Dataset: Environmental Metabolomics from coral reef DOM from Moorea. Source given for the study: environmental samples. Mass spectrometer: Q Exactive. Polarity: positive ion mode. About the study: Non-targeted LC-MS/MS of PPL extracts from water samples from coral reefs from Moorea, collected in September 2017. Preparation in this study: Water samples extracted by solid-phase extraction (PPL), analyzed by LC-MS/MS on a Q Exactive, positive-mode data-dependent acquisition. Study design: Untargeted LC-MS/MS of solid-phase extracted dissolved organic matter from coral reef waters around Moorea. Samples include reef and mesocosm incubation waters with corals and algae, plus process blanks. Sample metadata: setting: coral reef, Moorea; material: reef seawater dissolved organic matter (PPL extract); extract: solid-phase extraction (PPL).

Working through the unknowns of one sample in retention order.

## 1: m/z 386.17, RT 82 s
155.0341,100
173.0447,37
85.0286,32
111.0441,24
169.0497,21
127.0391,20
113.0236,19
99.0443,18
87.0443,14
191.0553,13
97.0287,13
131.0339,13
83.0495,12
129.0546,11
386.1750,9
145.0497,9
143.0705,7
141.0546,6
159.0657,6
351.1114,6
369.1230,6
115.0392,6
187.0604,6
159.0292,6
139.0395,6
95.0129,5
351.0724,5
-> Fragments with one fitting formula: 173.0447 C7H9O5+, 169.0497 C8H9O4+, 159.0657 C7H11O4+, 159.0292 C6H7O5+, 155.0341 C7H7O4+, 145.0497 C6H9O4+, 143.0705 C7H11O3+, 141.0546 C7H9O3+, 139.0395 C7H7O3+, 131.0339 C5H7O4+, 129.0546 C6H9O3+, 127.0391 C6H7O3+, 115.0392 C5H7O3+, 113.0236 C5H5O3+, 111.0441 C6H7O2+, 99.0443 C5H7O2+, 97.0287 C5H5O2+, 95.0129 C5H3O2+, 87.0443 C4H7O2+, 85.0286 C4H5O2+, 83.0495 C5H7O+.

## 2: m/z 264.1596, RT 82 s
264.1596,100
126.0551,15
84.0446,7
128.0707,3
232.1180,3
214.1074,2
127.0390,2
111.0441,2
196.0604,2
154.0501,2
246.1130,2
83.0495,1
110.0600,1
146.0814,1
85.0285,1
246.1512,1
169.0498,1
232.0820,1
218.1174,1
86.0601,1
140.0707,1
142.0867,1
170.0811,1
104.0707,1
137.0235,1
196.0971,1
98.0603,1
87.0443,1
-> Fragments with one fitting formula: 170.0811 C8H12NO3+, 154.0501 C7H8NO3+, 146.0814 C6H12NO3+, 142.0867 C7H12NO2+, 140.0707 C7H10NO2+, 128.0707 C6H10NO2+, 127.0390 C6H7O3+, 126.0551 C6H8NO2+, 111.0441 C6H7O2+, 110.0600 C6H8NO+, 104.0707 C4H10NO2+, 86.0601 C4H8NO+, 85.0285 C4H5O2+, 84.0446 C4H6NO+, 83.0495 C5H7O+.

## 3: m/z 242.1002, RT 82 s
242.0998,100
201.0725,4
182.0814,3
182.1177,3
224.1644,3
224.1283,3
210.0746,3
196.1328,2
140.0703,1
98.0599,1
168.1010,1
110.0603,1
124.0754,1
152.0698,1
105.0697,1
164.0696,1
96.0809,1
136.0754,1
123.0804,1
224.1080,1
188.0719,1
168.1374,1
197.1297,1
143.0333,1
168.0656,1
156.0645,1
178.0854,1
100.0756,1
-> Fragments with one fitting formula: 168.0656 C8H10NO3+, 140.0703 C7H10NO2+, 136.0754 C8H10NO+, 124.0754 C7H10NO+, 105.0697 C8H9+, 100.0756 C5H10NO+, 98.0599 C5H8NO+, 96.0809 C6H10N+.

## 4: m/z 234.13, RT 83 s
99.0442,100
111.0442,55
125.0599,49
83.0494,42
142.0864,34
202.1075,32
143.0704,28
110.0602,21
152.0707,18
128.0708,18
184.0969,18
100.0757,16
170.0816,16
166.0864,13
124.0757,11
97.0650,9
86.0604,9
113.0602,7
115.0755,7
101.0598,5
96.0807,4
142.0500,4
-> Unknown.

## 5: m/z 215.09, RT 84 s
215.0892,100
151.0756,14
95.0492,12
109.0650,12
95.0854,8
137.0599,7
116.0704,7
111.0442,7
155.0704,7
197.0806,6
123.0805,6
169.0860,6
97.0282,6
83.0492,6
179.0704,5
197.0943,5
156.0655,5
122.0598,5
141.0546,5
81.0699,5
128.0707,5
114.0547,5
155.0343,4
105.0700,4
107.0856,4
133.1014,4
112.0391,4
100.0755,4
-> Fragments with one fitting formula: 156.0655 C7H10NO3+, 155.0704 C8H11O3+, 155.0343 C7H7O4+, 151.0756 C9H11O2+, 141.0546 C7H9O3+, 137.0599 C8H9O2+, 123.0805 C8H11O+, 122.0598 C7H8NO+, 111.0442 C6H7O2+, 109.0650 C7H9O+, 107.0856 C8H11+, 105.0700 C8H9+, 97.0282 C5H5O2+, 95.0854 C7H11+, 95.0492 C6H7O+, 83.0492 C5H7O+, 81.0699 C6H9+.

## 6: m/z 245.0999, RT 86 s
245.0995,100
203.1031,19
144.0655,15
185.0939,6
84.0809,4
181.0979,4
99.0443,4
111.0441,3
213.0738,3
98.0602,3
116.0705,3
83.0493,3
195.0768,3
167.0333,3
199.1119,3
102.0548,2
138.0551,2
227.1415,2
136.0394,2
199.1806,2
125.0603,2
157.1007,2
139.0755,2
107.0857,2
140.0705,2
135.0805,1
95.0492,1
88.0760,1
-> Fragments with one fitting formula: 140.0705 C7H10NO2+, 138.0551 C7H8NO2+, 135.0805 C9H11O+, 116.0705 C5H10NO2+, 107.0857 C8H11+, 102.0548 C4H8NO2+, 98.0602 C5H8NO+, 95.0492 C6H7O+, 88.0760 C4H10NO+, 84.0809 C5H10N+, 83.0493 C5H7O+.

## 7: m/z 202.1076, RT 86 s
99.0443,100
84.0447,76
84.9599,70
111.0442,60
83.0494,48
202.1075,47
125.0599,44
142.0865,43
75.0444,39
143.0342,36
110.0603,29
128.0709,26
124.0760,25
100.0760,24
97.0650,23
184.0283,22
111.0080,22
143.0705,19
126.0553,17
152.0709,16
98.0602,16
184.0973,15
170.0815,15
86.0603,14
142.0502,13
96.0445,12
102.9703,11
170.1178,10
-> Fragments with one fitting formula: 170.1178 C9H16NO2+, 170.0815 C8H12NO3+, 143.0705 C7H11O3+, 143.0342 C6H7O4+, 142.0865 C7H12NO2+, 142.0502 C6H8NO3+, 128.0709 C6H10NO2+, 126.0553 C6H8NO2+, 125.0599 C7H9O2+, 124.0760 C7H10NO+, 111.0442 C6H7O2+, 110.0603 C6H8NO+, 100.0760 C5H10NO+, 99.0443 C5H7O2+, 98.0602 C5H8NO+, 97.0650 C6H9O+, 96.0445 C5H6NO+, 86.0603 C4H8NO+, 84.0447 C4H6NO+, 83.0494 C5H7O+, 75.0444 C3H7O2+.

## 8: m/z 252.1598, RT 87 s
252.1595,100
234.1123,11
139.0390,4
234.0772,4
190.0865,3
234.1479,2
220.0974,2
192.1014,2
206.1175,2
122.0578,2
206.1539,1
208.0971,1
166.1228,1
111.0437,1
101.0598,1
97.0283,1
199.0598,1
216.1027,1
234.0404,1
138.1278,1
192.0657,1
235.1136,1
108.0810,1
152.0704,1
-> Fragments with one fitting formula: 166.1228 C10H16NO+, 139.0390 C7H7O3+, 138.1278 C9H16N+, 101.0598 C5H9O2+, 97.0283 C5H5O2+.

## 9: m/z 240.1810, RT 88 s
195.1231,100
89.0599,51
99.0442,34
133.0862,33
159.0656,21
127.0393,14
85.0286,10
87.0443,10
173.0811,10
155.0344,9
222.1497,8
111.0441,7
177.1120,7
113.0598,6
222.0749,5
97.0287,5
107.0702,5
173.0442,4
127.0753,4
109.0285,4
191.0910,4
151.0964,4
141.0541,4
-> Fragments with one fitting formula: 107.0702 C4H11O3+.

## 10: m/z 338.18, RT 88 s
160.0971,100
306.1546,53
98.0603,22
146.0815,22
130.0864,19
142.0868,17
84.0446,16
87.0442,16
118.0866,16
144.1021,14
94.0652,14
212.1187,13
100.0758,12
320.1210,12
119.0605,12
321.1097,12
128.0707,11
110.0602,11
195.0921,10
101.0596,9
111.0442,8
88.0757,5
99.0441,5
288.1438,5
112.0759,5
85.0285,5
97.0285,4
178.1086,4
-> Fragments with one fitting formula: 160.0971 C7H14NO3+, 146.0815 C6H12NO3+, 144.1021 C7H14NO2+, 142.0868 C7H12NO2+, 130.0864 C6H12NO2+, 128.0707 C6H10NO2+, 119.0605 C7H7N2+, 118.0866 C5H12NO2+, 111.0442 C6H7O2+, 110.0602 C6H8NO+, 101.0596 C5H9O2+, 100.0758 C5H10NO+, 99.0441 C5H7O2+, 98.0603 C5H8NO+, 94.0652 C6H8N+, 88.0757 C4H10NO+, 87.0442 C4H7O2+, 84.0446 C4H6NO+.

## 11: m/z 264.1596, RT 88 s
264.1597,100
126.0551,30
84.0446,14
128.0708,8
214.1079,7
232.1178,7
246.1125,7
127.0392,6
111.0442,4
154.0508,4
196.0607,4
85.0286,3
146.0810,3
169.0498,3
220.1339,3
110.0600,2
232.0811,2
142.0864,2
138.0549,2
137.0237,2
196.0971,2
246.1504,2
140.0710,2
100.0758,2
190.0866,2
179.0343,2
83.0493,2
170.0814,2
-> Fragments with one fitting formula: 170.0814 C8H12NO3+, 146.0810 C6H12NO3+, 142.0864 C7H12NO2+, 140.0710 C7H10NO2+, 138.0549 C7H8NO2+, 128.0708 C6H10NO2+, 127.0392 C6H7O3+, 126.0551 C6H8NO2+, 111.0442 C6H7O2+, 110.0600 C6H8NO+, 100.0758 C5H10NO+, 85.0286 C4H5O2+, 84.0446 C4H6NO+, 83.0493 C5H7O+.

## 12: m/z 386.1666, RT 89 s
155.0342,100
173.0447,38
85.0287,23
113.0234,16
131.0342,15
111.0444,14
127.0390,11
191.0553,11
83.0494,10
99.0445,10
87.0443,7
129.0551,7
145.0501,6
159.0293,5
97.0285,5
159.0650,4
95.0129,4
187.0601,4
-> Fragments with one fitting formula: 173.0447 C7H9O5+, 159.0293 C6H7O5+, 155.0342 C7H7O4+, 145.0501 C6H9O4+, 131.0342 C5H7O4+, 129.0551 C6H9O3+, 127.0390 C6H7O3+, 113.0234 C5H5O3+, 111.0444 C6H7O2+, 99.0445 C5H7O2+, 87.0443 C4H7O2+, 85.0287 C4H5O2+, 83.0494 C5H7O+.

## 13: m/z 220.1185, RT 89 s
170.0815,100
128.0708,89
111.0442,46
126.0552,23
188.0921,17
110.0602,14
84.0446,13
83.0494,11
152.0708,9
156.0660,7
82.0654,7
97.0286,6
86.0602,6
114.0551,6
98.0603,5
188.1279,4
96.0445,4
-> Fragments with one fitting formula: 128.0708 C6H10NO2+, 114.0551 C5H8NO2+, 98.0603 C5H8NO+, 86.0602 C4H8NO+, 84.0446 C4H6NO+, 83.0494 C5H7O+, 82.0654 C5H8N+.

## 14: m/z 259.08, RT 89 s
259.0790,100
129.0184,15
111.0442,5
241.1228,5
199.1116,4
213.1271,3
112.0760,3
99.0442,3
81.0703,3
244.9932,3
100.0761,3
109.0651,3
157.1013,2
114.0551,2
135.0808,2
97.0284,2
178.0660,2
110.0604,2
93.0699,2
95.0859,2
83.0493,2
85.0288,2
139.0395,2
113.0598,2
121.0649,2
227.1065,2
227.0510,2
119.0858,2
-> Fragments with one fitting formula: 157.1013 C12H13+, 139.0395 C7H7O3+, 135.0808 C9H11O+, 129.0184 C5H5O4+, 121.0649 C8H9O+, 119.0858 C9H11+, 114.0551 C5H8NO2+, 113.0598 C6H9O2+, 112.0760 C6H10NO+, 111.0442 C6H7O2+, 110.0604 C6H8NO+, 109.0651 C7H9O+, 100.0761 C5H10NO+, 99.0442 C5H7O2+, 97.0284 C5H5O2+, 95.0859 C7H11+, 93.0699 C7H9+, 85.0288 C4H5O2+, 83.0493 C5H7O+, 81.0703 C6H9+.

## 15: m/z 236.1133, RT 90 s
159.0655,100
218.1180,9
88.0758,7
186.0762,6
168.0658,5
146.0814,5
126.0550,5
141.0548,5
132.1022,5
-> Fragments with one fitting formula: 159.0655 C7H11O4+, 146.0814 C6H12NO3+, 88.0758 C4H10NO+.

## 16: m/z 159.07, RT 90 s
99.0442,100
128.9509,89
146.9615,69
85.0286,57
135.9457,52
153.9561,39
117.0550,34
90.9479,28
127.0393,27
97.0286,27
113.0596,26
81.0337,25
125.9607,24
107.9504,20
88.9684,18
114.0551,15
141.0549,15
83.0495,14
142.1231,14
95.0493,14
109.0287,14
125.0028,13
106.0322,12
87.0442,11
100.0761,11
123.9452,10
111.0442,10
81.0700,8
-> Reads as inorganic or metal-containing ion. This scan alone may not settle the call.

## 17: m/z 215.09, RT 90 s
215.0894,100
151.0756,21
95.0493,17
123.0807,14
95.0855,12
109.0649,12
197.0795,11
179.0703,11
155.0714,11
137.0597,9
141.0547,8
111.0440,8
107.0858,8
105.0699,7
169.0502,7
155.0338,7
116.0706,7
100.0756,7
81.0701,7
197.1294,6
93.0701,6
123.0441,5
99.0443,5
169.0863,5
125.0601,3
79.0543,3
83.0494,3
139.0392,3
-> Fragments with one fitting formula: 169.0863 C9H13O3+, 151.0756 C9H11O2+, 141.0547 C7H9O3+, 139.0392 C7H7O3+, 125.0601 C7H9O2+, 123.0807 C8H11O+, 123.0441 C7H7O2+, 111.0440 C6H7O2+, 109.0649 C7H9O+, 107.0858 C8H11+, 105.0699 C8H9+, 99.0443 C5H7O2+, 95.0855 C7H11+, 95.0493 C6H7O+, 93.0701 C7H9+, 83.0494 C5H7O+, 81.0701 C6H9+, 79.0543 C6H7+.

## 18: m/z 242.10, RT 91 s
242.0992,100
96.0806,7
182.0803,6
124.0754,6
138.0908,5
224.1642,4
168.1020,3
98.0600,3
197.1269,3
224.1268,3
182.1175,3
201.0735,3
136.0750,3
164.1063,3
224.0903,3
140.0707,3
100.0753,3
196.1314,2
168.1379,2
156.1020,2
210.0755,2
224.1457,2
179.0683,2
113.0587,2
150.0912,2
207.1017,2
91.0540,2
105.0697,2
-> Fragments with one fitting formula: 156.1020 C8H14NO2+, 105.0697 C8H9+, 100.0753 C5H10NO+, 98.0600 C5H8NO+, 96.0806 C6H10N+, 91.0540 C7H7+.

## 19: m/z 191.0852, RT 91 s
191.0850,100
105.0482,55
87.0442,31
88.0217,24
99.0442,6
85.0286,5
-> Fragments with one fitting formula: 99.0442 C5H7O2+, 87.0442 C4H7O2+, 85.0286 C4H5O2+.
